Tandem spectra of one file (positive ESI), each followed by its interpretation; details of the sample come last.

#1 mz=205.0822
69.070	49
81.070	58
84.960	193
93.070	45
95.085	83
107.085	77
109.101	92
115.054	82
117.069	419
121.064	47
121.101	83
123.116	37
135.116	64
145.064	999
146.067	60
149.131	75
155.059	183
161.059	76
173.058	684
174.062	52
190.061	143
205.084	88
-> By mass alone: 95.085 C7H11+, 81.070 C6H9+. RT 176 s.

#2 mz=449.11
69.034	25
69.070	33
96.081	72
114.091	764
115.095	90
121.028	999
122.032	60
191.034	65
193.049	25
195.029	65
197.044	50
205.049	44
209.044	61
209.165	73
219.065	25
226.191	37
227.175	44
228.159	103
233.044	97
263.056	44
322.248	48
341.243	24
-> By mass alone: 114.091 C6H12NO+, 96.081 C6H10N+. RT 177 s.

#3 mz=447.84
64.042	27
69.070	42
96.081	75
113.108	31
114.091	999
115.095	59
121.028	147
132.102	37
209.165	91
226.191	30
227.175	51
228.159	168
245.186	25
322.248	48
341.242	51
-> By mass alone: 114.091 C6H12NO+, 96.081 C6H10N+. RT 177 s.

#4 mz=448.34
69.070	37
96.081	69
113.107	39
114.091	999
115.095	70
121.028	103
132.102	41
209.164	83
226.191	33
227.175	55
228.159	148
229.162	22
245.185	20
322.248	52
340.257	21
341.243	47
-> By mass alone: 114.091 C6H12NO+, 96.081 C6H10N+. RT 178 s.

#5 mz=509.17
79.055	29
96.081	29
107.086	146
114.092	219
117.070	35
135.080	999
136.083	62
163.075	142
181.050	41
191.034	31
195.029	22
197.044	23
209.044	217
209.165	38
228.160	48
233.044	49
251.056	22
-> By mass alone: 135.080 C9H11O+, 114.092 C6H12NO+, 107.086 C8H11+. RT 181 s.

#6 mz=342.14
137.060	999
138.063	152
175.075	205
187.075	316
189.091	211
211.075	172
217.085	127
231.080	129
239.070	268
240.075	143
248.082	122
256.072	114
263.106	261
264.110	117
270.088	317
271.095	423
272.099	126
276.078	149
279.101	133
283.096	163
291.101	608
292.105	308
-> Unknown. RT 181 s.

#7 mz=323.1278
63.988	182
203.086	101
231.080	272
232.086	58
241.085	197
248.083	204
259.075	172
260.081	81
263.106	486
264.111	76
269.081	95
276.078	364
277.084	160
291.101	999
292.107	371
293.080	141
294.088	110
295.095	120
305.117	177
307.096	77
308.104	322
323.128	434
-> No confident match or formula. RT 182 s.

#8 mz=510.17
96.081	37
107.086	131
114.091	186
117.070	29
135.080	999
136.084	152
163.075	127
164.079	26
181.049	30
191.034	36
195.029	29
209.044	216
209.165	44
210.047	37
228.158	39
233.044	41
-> By mass alone: 135.080 C9H11O+, 114.091 C6H12NO+, 107.086 C8H11+. RT 182 s.

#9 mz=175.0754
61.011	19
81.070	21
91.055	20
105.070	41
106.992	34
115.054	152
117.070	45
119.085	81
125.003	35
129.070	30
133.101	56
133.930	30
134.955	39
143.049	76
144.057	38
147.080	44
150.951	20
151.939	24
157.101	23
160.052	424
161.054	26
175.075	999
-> By mass alone: 129.070 C10H9+, 119.085 C9H11+, 117.070 C9H9+, 115.054 C9H7+, 105.070 C8H9+, 81.070 C6H9+. RT 182 s.

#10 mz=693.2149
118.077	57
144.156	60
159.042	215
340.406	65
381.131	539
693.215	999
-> Unknown. RT 185 s.

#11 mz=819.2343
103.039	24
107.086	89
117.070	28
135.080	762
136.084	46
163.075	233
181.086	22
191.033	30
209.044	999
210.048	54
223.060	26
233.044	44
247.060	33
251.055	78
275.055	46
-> By mass alone: 135.080 C9H11O+, 107.086 C8H11+. RT 191 s.

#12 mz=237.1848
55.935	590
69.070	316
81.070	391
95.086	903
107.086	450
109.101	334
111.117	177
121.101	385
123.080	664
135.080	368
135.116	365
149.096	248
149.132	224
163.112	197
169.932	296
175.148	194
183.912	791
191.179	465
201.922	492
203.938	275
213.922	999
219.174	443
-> By mass alone: 163.112 C11H15O+, 149.132 C11H17+, 123.080 C8H11O+, 111.117 C8H15+, 109.101 C8H13+, 107.086 C8H11+, 95.086 C7H11+, 81.070 C6H9+, 69.070 C5H9+. RT 194 s.

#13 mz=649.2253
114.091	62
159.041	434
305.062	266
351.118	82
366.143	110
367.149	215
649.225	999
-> By mass alone: 114.091 C6H12NO+. RT 195 s.

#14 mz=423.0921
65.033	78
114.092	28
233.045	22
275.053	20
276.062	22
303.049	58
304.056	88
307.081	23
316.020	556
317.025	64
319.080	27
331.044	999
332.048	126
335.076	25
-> Unassigned. RT 196 s.

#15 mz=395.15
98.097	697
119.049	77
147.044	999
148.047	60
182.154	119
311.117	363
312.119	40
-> By mass alone: 98.097 C6H12N+. RT 197 s.

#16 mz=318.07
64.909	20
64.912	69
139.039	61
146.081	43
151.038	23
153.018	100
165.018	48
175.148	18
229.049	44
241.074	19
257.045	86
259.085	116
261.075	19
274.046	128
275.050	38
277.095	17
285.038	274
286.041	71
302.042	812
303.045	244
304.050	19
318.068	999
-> Ion formula probably C16H13O7+. The selected precursor is its M+1 isotope peak. Confidence 0.74. RT 198 s.

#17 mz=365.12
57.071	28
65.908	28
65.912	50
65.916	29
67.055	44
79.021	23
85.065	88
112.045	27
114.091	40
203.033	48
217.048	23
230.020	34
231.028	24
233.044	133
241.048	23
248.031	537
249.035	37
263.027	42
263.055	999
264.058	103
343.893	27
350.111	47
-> By mass alone: 85.065 C5H9O+. RT 198 s.

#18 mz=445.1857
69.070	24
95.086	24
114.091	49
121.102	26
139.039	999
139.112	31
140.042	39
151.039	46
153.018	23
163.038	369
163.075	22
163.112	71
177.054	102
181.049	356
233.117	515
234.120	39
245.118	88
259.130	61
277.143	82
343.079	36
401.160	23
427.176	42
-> By mass alone: 163.112 C11H15O+, 139.039 C7H7O3+. RT 199 s.

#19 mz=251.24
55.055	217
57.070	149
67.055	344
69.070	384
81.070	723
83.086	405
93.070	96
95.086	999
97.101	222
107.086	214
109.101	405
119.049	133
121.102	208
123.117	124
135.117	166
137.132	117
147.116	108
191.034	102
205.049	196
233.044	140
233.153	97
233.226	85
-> No annotation. RT 202 s.

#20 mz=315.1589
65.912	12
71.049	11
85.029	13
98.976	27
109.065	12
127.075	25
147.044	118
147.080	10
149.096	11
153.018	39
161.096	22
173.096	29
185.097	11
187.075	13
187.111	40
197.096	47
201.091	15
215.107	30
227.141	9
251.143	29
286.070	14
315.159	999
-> By mass alone: 161.096 C11H13O+, 149.096 C10H13O+, 127.075 C7H11O2+, 109.065 C7H9O+, 85.029 C4H5O2+, 71.049 C4H7O+. RT 205 s.

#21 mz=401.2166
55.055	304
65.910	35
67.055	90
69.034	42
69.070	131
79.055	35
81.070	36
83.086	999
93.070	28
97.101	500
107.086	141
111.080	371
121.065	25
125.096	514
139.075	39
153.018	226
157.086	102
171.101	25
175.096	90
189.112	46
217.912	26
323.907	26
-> By mass alone: 157.086 C8H13O3+, 125.096 C8H13O+, 111.080 C7H11O+, 107.086 C8H11+, 97.101 C7H13+, 83.086 C6H11+, 69.070 C5H9+, 67.055 C5H7+. RT 207 s.

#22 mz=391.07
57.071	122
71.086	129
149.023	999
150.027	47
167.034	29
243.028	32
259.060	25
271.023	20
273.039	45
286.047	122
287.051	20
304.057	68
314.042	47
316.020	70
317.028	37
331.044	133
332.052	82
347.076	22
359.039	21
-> By mass alone: 149.023 C8H5O3+, 71.086 C5H11+. Often a marker: 149.023 (phthalate); isomers are possible. RT 209 s.

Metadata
Organism or sample type: Euphorbiaceae
Instrument: Q-Exactive Plus
Preparation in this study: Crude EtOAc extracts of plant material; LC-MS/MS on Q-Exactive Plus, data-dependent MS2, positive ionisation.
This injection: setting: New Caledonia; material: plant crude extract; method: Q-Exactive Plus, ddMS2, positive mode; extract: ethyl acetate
Study: New Caledonian Euphorbiaceae part2
Accession: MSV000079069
